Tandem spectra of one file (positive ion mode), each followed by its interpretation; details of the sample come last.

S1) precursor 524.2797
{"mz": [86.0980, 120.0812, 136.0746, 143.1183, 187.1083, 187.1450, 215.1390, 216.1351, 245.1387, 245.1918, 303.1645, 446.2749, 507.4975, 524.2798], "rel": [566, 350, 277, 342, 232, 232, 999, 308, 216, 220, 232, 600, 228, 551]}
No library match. No formula scored well. By mass alone: 143.1183 C7H15N2O+, 120.0812 C8H10N+. Eluted at 220 s.

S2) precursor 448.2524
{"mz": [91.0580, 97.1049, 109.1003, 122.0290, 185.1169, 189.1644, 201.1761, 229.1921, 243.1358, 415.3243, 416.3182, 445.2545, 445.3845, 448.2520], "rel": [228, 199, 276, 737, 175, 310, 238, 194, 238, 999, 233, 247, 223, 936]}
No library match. No formula scored well. Eluted at 407 s.

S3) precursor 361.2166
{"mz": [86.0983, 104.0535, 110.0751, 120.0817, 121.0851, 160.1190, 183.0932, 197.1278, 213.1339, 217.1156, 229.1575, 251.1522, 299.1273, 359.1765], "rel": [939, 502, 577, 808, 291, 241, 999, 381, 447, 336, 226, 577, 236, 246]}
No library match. No formula scored well. Eluted at 180 s.

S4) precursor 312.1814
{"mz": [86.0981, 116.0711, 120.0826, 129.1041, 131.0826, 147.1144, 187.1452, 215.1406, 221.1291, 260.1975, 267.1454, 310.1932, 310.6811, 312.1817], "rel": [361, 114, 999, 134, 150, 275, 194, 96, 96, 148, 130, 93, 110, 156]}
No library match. No formula scored well. By mass alone: 116.0711 C5H10NO2+. Eluted at 140 s.

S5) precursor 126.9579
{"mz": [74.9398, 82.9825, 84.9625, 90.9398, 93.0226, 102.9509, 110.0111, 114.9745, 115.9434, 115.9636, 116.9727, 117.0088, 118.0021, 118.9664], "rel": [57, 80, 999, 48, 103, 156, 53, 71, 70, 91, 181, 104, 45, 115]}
Reads as inorganic or metal-containing ion. Eluted at 899 s.

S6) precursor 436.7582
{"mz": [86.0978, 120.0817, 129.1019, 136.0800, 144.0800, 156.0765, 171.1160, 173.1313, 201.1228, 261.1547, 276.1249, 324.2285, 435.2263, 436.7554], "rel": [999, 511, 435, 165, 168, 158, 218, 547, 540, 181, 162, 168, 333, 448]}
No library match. No formula scored well. By mass alone: 171.1160 C13H15+, 156.0765 C6H10N3O2+, 144.0800 C10H10N+. Eluted at 180 s.

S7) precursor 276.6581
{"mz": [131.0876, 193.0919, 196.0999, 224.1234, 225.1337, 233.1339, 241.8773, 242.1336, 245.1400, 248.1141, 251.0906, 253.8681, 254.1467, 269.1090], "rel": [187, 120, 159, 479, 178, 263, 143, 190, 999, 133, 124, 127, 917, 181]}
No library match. No formula scored well. Eluted at 387 s.

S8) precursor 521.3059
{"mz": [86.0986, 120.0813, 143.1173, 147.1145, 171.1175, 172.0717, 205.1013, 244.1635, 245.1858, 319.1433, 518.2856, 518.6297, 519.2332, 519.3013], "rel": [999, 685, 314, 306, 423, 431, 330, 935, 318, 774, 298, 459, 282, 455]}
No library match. No formula scored well. By mass alone: 172.0717 C6H10N3O3+, 171.1175 C13H15+, 120.0813 C8H10N+. Eluted at 227 s.

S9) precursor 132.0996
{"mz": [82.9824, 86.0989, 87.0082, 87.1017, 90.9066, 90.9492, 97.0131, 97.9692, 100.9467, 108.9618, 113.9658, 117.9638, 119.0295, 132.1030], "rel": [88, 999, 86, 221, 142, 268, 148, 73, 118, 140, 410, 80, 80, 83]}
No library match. No formula scored well. Eluted at 901 s.

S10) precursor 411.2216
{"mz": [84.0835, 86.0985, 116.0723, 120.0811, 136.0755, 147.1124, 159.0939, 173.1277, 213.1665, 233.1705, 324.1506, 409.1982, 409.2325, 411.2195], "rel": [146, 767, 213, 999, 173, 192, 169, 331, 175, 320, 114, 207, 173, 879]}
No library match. No formula scored well. By mass alone: 147.1124 C6H15N2O2+, 136.0755 C8H10NO+, 120.0811 C8H10N+. Eluted at 182 s.

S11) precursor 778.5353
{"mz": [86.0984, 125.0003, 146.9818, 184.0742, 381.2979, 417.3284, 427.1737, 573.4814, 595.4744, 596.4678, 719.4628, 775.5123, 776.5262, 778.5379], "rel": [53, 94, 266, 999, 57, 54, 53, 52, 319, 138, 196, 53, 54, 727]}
C44H77NO8P+; most likely C44H76NO8P as [M+H]+. No structure assigned. Eluted at 637 s.
Peaks: 778.5379 precursor; 719.4628 C41H68O8P+ loss of C3H9N; 596.4678 C38H62NO4+; 381.2979 C23H41O4+; 184.0742 C5H15NO4P+; 125.0003 C2H6O4P+

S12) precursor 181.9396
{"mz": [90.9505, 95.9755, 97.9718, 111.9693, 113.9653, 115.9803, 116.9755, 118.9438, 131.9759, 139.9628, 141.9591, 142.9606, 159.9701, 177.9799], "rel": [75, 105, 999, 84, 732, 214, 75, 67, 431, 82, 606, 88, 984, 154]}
Reads as inorganic or metal-containing ion. Eluted at 899 s.

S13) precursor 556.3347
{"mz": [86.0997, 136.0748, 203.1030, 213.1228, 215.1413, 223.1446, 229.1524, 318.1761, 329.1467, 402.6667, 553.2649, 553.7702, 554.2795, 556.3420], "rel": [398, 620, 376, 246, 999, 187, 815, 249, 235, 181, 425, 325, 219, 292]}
C26H46N5O8+; most likely C26H45N5O8 as [M+H]+. No structure assigned. Class: Polypeptides. A better scan would help confirm this. Eluted at 178 s.
Peaks: 318.1761 C12H24N5O5+; 223.1446 C12H19N2O2+; 215.1413 C13H17N3+•; 213.1228 C10H17N2O3+; 203.1030 C8H15N2O4+; 136.0748 C8H10NO+
Candidates for C26H45N5O8 [M+H]+, with the chance of each: 0.06 CCC(C)C(N)C(=O)NC(C(=O)NC(CC(=O)O)C(=O)N1CCCC1C(=O)NC(C(=O)O)C(C)C)C(C)CC (in silico); 0.03 CCC(C)C(NC(=O)C(N)CC(C)C)C(=O)NC(CC(=O)O)C(=O)N1CCCC1C(=O)NC(C(=O)O)C(C)C (in silico); 0.03 CC(C)CC(N)C(=O)NC(CC(C)C)C(=O)NC(CC(=O)O)C(=O)N1CCCC1C(=O)NC(C(=O)O)C(C)C (in silico); 0.88 something else

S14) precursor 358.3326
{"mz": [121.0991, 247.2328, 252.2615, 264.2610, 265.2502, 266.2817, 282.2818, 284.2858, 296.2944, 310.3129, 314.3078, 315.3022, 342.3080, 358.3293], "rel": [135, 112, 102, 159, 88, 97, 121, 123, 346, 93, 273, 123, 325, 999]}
Ion formula probably C21H44NO3+. A better scan would help confirm this. Eluted at 475 s.

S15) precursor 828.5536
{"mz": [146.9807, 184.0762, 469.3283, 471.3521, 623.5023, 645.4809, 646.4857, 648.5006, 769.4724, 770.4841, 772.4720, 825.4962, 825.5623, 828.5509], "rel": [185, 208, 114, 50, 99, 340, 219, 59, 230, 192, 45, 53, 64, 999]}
Ion formula C46H80NNaO8P+; adduct and structure open. Class: Glycerophospholipids. Eluted at 632 s.
Peaks: 828.5509 precursor; 770.4841 C43H72NaO8P+•; 184.0762 C12H10NO+; 146.9807 C2H5NaO4P+

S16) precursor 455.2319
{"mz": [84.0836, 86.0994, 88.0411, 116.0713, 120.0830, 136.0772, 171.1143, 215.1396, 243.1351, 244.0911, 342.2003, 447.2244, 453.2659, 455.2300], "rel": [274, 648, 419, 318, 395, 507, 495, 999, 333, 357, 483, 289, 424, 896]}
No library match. No formula scored well. By mass alone: 116.0713 C5H10NO2+. Eluted at 170 s.

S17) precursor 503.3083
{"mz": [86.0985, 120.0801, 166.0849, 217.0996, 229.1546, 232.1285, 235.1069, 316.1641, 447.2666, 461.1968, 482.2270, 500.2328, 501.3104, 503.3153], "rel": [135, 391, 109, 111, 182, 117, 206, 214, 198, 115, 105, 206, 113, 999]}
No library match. No formula scored well. By mass alone: 120.0801 C8H10N+. Eluted at 227 s.

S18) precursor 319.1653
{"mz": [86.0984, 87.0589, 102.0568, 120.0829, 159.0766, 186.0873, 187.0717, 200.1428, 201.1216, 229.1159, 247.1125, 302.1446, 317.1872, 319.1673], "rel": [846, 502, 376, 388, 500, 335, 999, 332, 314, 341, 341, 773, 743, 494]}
Ion formula probably C17H23N2O4+. Much of the strong signal is not assigned to this ion. Eluted at 107 s.

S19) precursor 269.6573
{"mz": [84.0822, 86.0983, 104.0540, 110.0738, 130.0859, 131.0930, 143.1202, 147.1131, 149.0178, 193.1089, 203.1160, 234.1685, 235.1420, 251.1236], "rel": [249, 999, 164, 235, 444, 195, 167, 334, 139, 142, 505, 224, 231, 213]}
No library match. No formula scored well. Eluted at 149 s.

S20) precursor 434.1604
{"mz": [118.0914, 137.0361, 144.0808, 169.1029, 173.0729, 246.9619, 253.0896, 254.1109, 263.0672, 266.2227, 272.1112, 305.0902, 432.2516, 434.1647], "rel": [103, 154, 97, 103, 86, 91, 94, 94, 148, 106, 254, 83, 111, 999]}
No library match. No formula scored well. By mass alone: 144.0808 C10H10N+. Eluted at 66 s.

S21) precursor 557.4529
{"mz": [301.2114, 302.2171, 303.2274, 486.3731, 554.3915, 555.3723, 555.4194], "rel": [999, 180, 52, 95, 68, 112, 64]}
Ion formula probably C31H61N2O6+. Eluted at 623 s.
Peaks: 303.2274 C15H31N2O4+; 301.2114 C15H29N2O4+

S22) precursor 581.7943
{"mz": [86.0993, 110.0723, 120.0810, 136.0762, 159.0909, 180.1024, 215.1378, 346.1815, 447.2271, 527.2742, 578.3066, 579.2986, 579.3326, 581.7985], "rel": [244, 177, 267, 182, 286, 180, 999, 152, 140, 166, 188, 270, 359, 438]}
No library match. No formula scored well. By mass alone: 159.0909 C10H11N2+, 136.0762 C8H10NO+, 120.0810 C8H10N+. Eluted at 228 s.

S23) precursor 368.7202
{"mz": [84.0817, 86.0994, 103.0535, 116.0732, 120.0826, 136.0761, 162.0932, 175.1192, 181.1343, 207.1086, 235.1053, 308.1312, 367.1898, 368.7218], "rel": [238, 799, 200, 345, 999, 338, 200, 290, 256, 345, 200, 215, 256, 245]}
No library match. No formula scored well. By mass alone: 136.0761 C8H10NO+, 103.0535 C8H7+. Eluted at 173 s.

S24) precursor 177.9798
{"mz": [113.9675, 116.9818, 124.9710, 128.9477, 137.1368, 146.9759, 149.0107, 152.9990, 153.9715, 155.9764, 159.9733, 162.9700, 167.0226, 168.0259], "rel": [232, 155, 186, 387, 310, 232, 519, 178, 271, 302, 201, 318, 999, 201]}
Reads as inorganic or metal-containing ion. Eluted at 892 s.

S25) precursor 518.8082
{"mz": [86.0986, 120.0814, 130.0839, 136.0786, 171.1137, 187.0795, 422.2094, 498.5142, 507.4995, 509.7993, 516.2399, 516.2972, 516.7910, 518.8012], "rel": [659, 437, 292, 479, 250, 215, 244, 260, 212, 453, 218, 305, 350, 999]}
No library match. No formula scored well. By mass alone: 120.0814 C8H10N+. Eluted at 199 s.

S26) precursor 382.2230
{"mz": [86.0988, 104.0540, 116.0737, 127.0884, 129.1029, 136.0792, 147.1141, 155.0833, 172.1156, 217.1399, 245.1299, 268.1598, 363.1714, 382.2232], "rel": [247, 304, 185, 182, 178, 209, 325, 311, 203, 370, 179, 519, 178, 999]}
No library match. No formula scored well. By mass alone: 129.1029 C6H13N2O+. Eluted at 162 s.

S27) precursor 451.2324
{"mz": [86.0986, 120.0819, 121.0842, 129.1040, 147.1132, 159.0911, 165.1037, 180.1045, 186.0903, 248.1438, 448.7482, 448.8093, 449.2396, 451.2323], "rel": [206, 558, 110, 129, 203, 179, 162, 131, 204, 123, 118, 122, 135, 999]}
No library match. No formula scored well. By mass alone: 159.0911 C10H11N2+. Eluted at 197 s.

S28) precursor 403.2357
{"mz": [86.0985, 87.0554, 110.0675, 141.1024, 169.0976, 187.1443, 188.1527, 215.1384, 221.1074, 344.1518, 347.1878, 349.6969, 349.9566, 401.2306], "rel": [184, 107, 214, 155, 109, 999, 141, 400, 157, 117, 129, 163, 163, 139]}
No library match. No formula scored well. By mass alone: 141.1024 C7H13N2O+, 87.0554 C3H7N2O+. Eluted at 217 s.

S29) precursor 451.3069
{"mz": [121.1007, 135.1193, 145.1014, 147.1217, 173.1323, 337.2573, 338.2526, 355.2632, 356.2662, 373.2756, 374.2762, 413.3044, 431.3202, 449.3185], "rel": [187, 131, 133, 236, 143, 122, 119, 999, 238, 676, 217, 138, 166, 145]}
Ion formula C26H43O6+; adduct and structure open. A better scan would help confirm this. Eluted at 354 s.

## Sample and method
Sample origin: Mus musculus
Instrument: maXis
Material: feces
Treatment: high-fat diet
Extract: ethanol-water (9:1)
Health: Colon, NASH, obese, CD8KO
Strain: C57Bl/6
Method: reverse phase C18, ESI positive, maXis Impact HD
Time: 11 months
Genotype: Cd8a knockout
Antibiotics: none
Data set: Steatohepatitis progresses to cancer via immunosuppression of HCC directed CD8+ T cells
